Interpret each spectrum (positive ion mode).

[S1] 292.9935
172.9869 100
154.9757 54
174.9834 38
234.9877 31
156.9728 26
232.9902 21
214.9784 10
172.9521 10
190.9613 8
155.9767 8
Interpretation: Likely inorganic or metal-containing ion. (p = 0.80). Retention 0.2 min.

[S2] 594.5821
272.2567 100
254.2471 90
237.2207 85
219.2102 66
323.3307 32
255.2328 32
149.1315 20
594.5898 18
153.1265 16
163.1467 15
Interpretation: Ion formula probably C38H76NO3+. (p = 0.76). Retention 6.6 min.

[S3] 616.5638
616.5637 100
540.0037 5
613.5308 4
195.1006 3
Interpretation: Ion formula probably C38H75NNaO3+. This ion alone may not settle the call. Retention 6.6 min.

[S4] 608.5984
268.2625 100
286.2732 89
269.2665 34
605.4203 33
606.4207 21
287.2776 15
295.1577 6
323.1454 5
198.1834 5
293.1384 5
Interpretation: Ion formula probably C39H78NO3+. (p = 0.84). Retention 6.9 min.

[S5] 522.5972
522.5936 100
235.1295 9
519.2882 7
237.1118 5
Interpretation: Ion formula C36H76N+; adduct and structure open. Retention 6.9 min.

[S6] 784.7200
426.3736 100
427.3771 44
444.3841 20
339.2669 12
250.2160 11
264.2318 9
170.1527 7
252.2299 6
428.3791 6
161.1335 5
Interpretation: Ion formula probably C51H94NO4+. (p = 0.69). Retention 7.2 min.
Possible structures for C51H93NO4 [M+H]+ (probability): CCCCCCCCCCCCCCCCCCCCCC(=O)OC1CCC2(C)C(C1)CC(O)C1C2CCC2(C)C(C(C)CCC(=O)NCCC(C)C)CCC12 (in silico) (11%); none of these (89%)

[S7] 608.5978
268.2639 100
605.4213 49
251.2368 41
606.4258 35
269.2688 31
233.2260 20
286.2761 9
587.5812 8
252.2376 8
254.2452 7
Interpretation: Ion formula probably C39H78NO3+. (p = 0.79). Retention 7.7 min.

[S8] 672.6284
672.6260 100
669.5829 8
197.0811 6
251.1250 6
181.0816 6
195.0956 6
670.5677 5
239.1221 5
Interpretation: Ion formula C42H83NNaO3+; adduct and structure open. This ion alone may not settle the call. Retention 7.8 min.

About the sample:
Instrument: maXis
Preparation in this study: Chemically synthesized acyl ester mixtures; LC-MS/MS on Bruker maXis HD Q-ToF, Kinetex polar C18 column, water/acetonitrile with 0.1% formic acid gradient, positive mode.
Method: LC-MS/MS, maXis Q-ToF, positive mode
Material: synthetic acyl ester mixture with fatty acid C23:0
Run type: standard
Study: Synthetic mixtures of acyl esters
